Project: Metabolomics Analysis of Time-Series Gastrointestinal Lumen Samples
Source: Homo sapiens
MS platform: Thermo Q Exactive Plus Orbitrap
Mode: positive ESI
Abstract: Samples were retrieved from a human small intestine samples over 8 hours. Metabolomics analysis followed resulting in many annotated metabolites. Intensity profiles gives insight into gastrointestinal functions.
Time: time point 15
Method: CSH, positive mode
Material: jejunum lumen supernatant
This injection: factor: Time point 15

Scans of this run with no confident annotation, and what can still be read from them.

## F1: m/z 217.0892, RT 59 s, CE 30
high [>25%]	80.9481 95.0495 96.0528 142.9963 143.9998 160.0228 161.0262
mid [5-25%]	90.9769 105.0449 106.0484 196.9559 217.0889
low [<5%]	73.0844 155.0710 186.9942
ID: Losses from the precursor: C4H8 to 161.0262. Small ions: 95.0495 C6H7O+.

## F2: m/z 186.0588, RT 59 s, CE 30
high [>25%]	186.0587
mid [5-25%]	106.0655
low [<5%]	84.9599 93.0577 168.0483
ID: Tentative composition C8H12NO2S+. This spectrum alone may not be enough to confirm it.
Assigned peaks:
93.0577 = C6H7N+•
106.0655 = C7H8N+ (loss of CH4O2S)
168.0483 = C8H10NOS+ (loss of H2O)
186.0587 = C8H12NO2S+ (precursor)

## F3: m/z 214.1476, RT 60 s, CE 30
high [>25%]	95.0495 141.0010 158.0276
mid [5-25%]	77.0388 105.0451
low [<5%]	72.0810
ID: No confident match or formula. The spectrum may be mixed.

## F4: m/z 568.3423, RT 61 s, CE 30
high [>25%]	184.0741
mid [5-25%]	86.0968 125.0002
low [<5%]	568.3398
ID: Probably LPC 22:6, C30H50NO7P, as [M+H]+.
Assigned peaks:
86.0968 = C5H12N+
125.0002 = C2H6O4P+
184.0741 = C5H15NO4P+
568.3398 = C30H51NO7P+ (precursor)

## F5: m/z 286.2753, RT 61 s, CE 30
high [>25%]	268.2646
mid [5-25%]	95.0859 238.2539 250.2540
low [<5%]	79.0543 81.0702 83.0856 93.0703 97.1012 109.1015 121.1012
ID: C17H36NO2+; most likely C17H35NO2 as [M+H]+. No structure assigned. Class: Organooxygen compounds.
Assigned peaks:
81.0702 = C6H9+
95.0859 = C7H11+
238.2539 = C16H32N+ (loss of CH4O2)
250.2540 = C17H32N+ (loss of 2 H2O)
268.2646 = C17H34NO+ (loss of H2O)

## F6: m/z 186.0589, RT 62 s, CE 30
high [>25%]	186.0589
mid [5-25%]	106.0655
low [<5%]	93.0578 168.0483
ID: Tentative composition C8H12NO2S+. This spectrum alone may not be enough to confirm it.
Assigned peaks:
93.0578 = C6H7N+•
106.0655 = C7H8N+ (loss of CH4O2S)
168.0483 = C8H10NOS+ (loss of H2O)
186.0589 = C8H12NO2S+ (precursor)

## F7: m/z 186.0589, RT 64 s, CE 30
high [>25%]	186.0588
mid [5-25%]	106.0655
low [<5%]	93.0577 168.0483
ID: Tentative composition C8H12NO2S+. This spectrum alone may not be enough to confirm it.
Assigned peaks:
93.0577 = C6H7N+•
106.0655 = C7H8N+ (loss of CH4O2S)
168.0483 = C8H10NOS+ (loss of H2O)
186.0588 = C8H12NO2S+ (precursor)

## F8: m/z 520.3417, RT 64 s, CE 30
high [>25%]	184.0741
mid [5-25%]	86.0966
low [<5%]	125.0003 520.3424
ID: C26H51NO7P+; most likely C26H50NO7P as [M+H]+. No structure assigned. Class: Glycerophospholipids.
Assigned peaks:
86.0966 = C5H12N+
184.0741 = C5H15NO4P+
520.3424 = C26H51NO7P+ (precursor)

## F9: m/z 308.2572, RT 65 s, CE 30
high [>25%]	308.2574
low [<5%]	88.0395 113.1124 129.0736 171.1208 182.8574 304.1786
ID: The ion is C17H35NNaO2+. This ion alone may not settle the call.

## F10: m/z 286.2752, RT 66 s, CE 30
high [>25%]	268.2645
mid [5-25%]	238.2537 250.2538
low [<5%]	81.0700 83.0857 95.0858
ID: C17H36NO2+; most likely C17H35NO2 as [M+H]+. No structure assigned. Class: Organooxygen compounds.
Assigned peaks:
95.0858 = C7H11+
238.2537 = C16H32N+ (loss of CH4O2)
250.2538 = C17H32N+ (loss of 2 H2O)
268.2645 = C17H34NO+ (loss of H2O)

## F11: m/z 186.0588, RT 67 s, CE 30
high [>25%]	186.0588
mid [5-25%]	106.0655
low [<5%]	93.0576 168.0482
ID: Tentative composition C8H12NO2S+. This spectrum alone may not be enough to confirm it.
Assigned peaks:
93.0576 = C6H7N+•
106.0655 = C7H8N+ (loss of CH4O2S)
168.0482 = C8H10NOS+ (loss of H2O)
186.0588 = C8H12NO2S+ (precursor)

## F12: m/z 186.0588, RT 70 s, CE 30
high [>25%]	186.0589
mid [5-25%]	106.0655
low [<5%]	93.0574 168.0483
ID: Tentative composition C8H12NO2S+. This spectrum alone may not be enough to confirm it.
Assigned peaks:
93.0574 = C6H7N+•
106.0655 = C7H8N+ (loss of CH4O2S)
168.0483 = C8H10NOS+ (loss of H2O)
186.0589 = C8H12NO2S+ (precursor)

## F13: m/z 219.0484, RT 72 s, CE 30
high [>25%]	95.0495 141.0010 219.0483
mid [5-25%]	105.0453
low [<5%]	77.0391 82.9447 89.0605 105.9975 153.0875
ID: Likely Diphenylsulfone, O=S(=O)(c1ccccc1)c1ccccc1 (C12H10O2S, [M+H]+). Class: Benzene and substituted derivatives.
Candidates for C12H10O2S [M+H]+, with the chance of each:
Diphenylsulfone, O=S(=O)(c1ccccc1)c1ccccc1: 89%
none of these: 11%
Assigned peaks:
95.0495 = C6H7O+
141.0010 = C6H5O2S+ (piece *S(=O)(=O)c1ccccc1)
219.0483 = C12H11O2S+ (precursor)

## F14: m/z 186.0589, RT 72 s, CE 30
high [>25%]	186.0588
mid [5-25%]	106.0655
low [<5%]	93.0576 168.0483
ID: Tentative composition C8H12NO2S+. This spectrum alone may not be enough to confirm it.
Assigned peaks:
93.0576 = C6H7N+•
106.0655 = C7H8N+ (loss of CH4O2S)
168.0483 = C8H10NOS+ (loss of H2O)
186.0588 = C8H12NO2S+ (precursor)

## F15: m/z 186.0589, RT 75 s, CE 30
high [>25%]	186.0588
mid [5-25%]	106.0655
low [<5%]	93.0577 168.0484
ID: Tentative composition C8H12NO2S+. This spectrum alone may not be enough to confirm it.
Assigned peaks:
93.0577 = C6H7N+•
106.0655 = C7H8N+ (loss of CH4O2S)
168.0484 = C8H10NOS+ (loss of H2O)
186.0588 = C8H12NO2S+ (precursor)

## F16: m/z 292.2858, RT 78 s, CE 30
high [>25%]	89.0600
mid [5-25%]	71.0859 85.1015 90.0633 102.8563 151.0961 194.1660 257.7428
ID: [M+NH4]+ of C16H34O3; a weak lead is 2-(2-dodecoxyethoxy)ethanol, CCCCCCCCCCCCOCCOCCO or something close to it. Class: Organooxygen compounds.
Candidates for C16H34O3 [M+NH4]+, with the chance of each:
2-(2-dodecoxyethoxy)ethanol, CCCCCCCCCCCCOCCOCCO: 65%
none of these: 35%
Assigned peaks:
71.0859 = C5H11+
85.1015 = C6H13+

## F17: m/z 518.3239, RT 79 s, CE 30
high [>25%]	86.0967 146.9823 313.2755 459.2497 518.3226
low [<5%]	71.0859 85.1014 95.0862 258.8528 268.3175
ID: Probably LPC 16:0, C24H50NO7P, as [M+Na]+.
Assigned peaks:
71.0859 = C5H11+
85.1014 = C6H13+
86.0967 = C5H12N+
95.0862 = C7H11+
146.9823 = C2H5NaO4P+
313.2755 = C19H37O3+
459.2497 = C21H41NaO7P+ (loss of C3H9N)
518.3226 = C24H50NNaO7P+ (precursor)

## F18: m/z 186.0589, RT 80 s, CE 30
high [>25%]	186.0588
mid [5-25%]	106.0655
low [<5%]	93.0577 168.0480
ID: Tentative composition C8H12NO2S+. A better scan would help confirm this.
Assigned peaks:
93.0577 = C6H7N+•
106.0655 = C7H8N+ (loss of CH4O2S)
168.0480 = C8H10NOS+ (loss of H2O)
186.0588 = C8H12NO2S+ (precursor)

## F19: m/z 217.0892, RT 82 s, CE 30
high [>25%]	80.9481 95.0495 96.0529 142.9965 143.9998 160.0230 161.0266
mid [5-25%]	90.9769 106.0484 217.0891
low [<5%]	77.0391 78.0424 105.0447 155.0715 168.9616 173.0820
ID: Losses from the precursor: C4H8 to 161.0266. Small ions: 95.0495 C6H7O+.

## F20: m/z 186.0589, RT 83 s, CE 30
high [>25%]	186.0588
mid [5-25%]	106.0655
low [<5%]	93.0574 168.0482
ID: Tentative composition C8H12NO2S+. A better scan would help confirm this.
Assigned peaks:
93.0574 = C6H7N+•
106.0655 = C7H8N+ (loss of CH4O2S)
168.0482 = C8H10NOS+ (loss of H2O)
186.0588 = C8H12NO2S+ (precursor)

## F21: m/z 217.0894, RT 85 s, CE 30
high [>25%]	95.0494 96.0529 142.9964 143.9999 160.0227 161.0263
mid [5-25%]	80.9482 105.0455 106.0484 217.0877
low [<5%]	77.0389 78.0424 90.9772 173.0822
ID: Losses from the precursor: C4H8 to 161.0263. Small ions: 95.0494 C6H7O+.

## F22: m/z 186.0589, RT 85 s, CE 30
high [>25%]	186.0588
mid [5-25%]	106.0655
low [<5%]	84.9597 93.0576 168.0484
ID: Tentative composition C8H12NO2S+. A better scan would help confirm this.
Assigned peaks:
93.0576 = C6H7N+•
106.0655 = C7H8N+ (loss of CH4O2S)
168.0484 = C8H10NOS+ (loss of H2O)
186.0588 = C8H12NO2S+ (precursor)

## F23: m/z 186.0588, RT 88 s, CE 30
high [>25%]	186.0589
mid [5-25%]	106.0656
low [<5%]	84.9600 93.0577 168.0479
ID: Tentative composition C8H12NO2S+. A better scan would help confirm this.
Assigned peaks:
93.0577 = C6H7N+•
106.0656 = C7H8N+ (loss of CH4O2S)
168.0479 = C8H10NOS+ (loss of H2O)
186.0589 = C8H12NO2S+ (precursor)

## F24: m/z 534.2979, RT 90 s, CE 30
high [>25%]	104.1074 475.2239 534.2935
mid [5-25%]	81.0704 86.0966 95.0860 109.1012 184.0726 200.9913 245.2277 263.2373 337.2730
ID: Probably LPC 16:0, C24H50NO7P, as [M+K]+.
Assigned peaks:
81.0704 = C6H9+
86.0966 = C5H12N+
95.0860 = C7H11+
104.1074 = C5H14NO+
109.1012 = C8H13+
245.2277 = C18H29+
263.2373 = C18H31O+
475.2239 = C21H41KO7P+ (loss of C3H9N)
534.2935 = C24H50KNO7P+ (precursor)

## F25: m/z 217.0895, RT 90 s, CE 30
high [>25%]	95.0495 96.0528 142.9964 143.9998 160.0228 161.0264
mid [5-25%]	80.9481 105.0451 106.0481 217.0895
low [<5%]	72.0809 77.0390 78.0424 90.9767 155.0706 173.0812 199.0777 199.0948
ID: Losses from the precursor: C4H8 to 161.0264. Small ions: 95.0495 C6H7O+.
